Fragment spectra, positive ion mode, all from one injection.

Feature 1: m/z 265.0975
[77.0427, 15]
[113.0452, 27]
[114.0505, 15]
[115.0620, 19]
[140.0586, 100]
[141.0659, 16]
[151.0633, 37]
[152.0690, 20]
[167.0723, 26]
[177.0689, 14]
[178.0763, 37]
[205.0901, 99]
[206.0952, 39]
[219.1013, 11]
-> C16H13N2O2+; most likely C16H12N2O2 as [M+H]+. No structure assigned. A better scan would help confirm this. Observed at 1.2 min.
Chance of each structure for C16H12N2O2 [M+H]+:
Perlolyrine, OCc1ccc(-c2nccc3c2[nH]c2ccccc23)o1 (0.17)
none of these (0.83)
Assigned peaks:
m/z 177.0689 C14H9+

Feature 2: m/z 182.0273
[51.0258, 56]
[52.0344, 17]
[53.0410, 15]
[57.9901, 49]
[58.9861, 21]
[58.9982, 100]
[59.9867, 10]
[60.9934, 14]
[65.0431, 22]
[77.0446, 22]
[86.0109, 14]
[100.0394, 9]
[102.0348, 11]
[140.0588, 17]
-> Tentative composition C8H8NO2S+. A better scan would help confirm this. Much of the strong signal is not assigned to this ion. Observed at 1.2 min.

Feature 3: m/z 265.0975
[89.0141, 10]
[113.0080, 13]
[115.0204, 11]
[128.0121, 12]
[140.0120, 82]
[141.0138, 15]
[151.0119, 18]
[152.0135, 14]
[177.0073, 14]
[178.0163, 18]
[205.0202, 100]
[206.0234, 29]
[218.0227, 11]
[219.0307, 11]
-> Tentative composition C16H13N2O2+. A better scan would help confirm this. Observed at 1.3 min.

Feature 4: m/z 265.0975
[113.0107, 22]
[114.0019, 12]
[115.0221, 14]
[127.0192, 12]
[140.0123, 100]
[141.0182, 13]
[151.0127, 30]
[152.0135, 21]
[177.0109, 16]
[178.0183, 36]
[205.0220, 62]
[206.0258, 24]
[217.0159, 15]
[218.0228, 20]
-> Tentative composition C16H13N2O2+. A better scan would help confirm this. Much of the strong signal is not assigned to this ion. Observed at 1.3 min.

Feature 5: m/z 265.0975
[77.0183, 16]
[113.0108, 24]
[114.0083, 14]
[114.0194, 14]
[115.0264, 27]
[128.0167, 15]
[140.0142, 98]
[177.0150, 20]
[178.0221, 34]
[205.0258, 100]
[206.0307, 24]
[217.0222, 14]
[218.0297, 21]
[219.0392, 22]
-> C16H13N2O2+; most likely C16H12N2O2 as [M+H]+. No structure assigned. A better scan would help confirm this. Observed at 1.3 min.
Chance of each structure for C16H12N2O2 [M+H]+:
Perlolyrine, OCc1ccc(-c2nccc3c2[nH]c2ccccc23)o1 (0.19)
2-(1H-indolizino[8,7-b]indol-2-yl)acetic acid, O=C(O)CC1=Cn2ccc3c4ccccc4nc-3c2C1 (0.06)
[2-(9H-pyrido[3,4-b]indol-1-yl)furan-3-yl]methanol, OCc1ccoc1-c1nccc2c1[nH]c1ccccc12 (0.03)
none of these (0.72)

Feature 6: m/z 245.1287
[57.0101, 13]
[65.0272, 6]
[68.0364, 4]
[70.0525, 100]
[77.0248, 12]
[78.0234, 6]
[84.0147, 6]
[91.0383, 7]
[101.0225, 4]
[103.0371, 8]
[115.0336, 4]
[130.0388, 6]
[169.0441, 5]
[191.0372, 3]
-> Tentative composition C14H17N2O2+. A better scan would help confirm this. Observed at 1.3 min.

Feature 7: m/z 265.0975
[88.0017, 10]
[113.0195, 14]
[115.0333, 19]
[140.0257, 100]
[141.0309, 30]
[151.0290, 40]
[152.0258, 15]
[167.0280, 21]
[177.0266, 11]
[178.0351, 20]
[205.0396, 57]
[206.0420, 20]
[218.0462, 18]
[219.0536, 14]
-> C16H13N2O2+; most likely C16H12N2O2 as [M+H]+. No structure assigned. A better scan would help confirm this. Observed at 1.3 min.
Chance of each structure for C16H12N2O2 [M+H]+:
Perlolyrine, OCc1ccc(-c2nccc3c2[nH]c2ccccc23)o1 (0.19)
2-(1H-indolizino[8,7-b]indol-2-yl)acetic acid, O=C(O)CC1=Cn2ccc3c4ccccc4nc-3c2C1 (0.06)
[2-(9H-pyrido[3,4-b]indol-1-yl)furan-3-yl]methanol, OCc1ccoc1-c1nccc2c1[nH]c1ccccc12 (0.03)
none of these (0.72)

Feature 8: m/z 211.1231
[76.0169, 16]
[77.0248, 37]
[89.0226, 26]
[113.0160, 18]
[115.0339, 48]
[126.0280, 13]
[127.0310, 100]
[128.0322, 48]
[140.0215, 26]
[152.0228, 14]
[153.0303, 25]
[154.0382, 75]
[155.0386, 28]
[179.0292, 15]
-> Ion formula C14H15N2+; adduct and structure open. A better scan would help confirm this. Much of the strong signal is not assigned to this ion. Observed at 1.3 min.

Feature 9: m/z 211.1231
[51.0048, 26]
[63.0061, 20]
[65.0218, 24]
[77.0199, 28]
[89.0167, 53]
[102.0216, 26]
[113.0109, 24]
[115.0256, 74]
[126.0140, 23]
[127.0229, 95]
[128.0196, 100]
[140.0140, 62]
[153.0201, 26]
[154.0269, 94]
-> Ion formula C14H15N2+; adduct and structure open. A better scan would help confirm this. Much of the strong signal is not assigned to this ion. Observed at 1.3 min.

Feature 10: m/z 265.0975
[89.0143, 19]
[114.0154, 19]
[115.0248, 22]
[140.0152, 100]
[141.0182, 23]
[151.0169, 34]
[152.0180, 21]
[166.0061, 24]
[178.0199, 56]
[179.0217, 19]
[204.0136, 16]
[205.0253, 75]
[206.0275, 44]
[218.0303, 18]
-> Ion formula C16H13N2O2+; adduct and structure open. A better scan would help confirm this. Much of the strong signal is not assigned to this ion. Observed at 1.3 min.

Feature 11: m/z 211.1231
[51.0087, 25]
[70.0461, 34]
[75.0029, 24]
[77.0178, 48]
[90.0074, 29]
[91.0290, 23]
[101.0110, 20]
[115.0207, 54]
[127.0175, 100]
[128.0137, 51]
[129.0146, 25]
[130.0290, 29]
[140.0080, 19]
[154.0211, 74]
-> Ion formula C14H15N2+; adduct and structure open. A better scan would help confirm this. Much of the strong signal is not assigned to this ion. Observed at 1.3 min.

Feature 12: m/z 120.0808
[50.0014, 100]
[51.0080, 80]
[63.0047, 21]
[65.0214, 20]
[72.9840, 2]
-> Tentative composition C8H10N+. A better scan would help confirm this. Much of the strong signal is not assigned to this ion. Observed at 1.4 min.

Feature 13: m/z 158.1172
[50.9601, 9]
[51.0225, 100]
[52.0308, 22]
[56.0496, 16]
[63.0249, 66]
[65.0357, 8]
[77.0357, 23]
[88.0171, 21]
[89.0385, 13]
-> C8H16NO2+; most likely C8H15NO2 as [M+H]+. No structure assigned. Observed at 1.4 min.
Assigned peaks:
m/z 51.0225 C4H3+
m/z 56.0496 C3H6N+

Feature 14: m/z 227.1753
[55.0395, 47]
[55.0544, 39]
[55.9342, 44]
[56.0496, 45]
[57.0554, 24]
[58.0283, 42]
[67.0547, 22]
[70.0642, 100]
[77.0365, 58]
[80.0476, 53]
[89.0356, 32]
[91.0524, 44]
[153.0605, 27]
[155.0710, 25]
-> Tentative composition C12H23N2O2+. A better scan would help confirm this. Observed at 1.4 min.
Chance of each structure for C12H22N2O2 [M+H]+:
1-N,2-N-bis(prop-2-enoxy)cyclohexane-1,2-diamine, C=CCONC1CCCCC1NOCC=C (0.10)
CC(=NOCC(O)CNC(C)(C)C)C1C=C1 (in silico) (0.08)
none of these (0.82)
Assigned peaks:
m/z 55.0544 C4H7+
m/z 56.0496 C3H6N+
m/z 58.0283 C2H4NO+
m/z 67.0547 C5H7+
m/z 70.0642 C4H8N+
m/z 80.0476 C5H6N+
m/z 89.0356 C2H5N2O2+
m/z 91.0524 C7H7+

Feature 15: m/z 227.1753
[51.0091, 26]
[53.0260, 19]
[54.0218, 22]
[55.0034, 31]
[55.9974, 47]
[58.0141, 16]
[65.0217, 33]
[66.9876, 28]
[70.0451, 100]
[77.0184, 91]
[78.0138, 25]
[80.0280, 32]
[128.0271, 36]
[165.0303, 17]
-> Tentative composition C12H23N2O2+. A better scan would help confirm this. Much of the strong signal is not assigned to this ion. Observed at 1.4 min.

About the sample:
Source: Antarctic bacteria
MS platform: Agilent QTOF
Sample metadata: treatment: lipopolysaccharide (LPS); medium: IMA
Data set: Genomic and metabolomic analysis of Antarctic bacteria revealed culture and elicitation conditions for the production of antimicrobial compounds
